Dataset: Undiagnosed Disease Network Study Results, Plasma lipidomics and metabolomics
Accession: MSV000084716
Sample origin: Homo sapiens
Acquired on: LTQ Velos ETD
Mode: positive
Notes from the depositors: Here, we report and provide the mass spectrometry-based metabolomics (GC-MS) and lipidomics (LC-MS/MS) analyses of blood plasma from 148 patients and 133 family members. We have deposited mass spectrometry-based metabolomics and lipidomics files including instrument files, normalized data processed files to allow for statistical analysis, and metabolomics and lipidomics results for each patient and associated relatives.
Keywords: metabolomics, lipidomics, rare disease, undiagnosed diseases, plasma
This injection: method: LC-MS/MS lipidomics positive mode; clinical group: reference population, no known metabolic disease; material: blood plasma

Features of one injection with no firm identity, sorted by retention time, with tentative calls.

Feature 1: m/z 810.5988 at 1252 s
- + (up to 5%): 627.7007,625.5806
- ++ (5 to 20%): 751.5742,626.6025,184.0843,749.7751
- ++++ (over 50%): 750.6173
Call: Likely the lipid PC 38:4 (C46H84NO8P, [M+H]+).

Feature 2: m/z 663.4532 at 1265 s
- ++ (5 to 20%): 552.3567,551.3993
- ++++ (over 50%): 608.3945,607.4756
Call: The ion is C42H64O4P+. A better scan would help confirm this.

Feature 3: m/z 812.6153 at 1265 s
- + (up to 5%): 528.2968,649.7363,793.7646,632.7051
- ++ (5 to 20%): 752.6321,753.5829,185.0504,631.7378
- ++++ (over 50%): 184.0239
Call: Likely the lipid PC 38:3 (C46H86NO8P, [M+H]+). A better scan would help confirm this.
Peaks: 184.0239: C7H6NO5+; 753.5829: C44H82O7P+ (loss of C2H5NO)
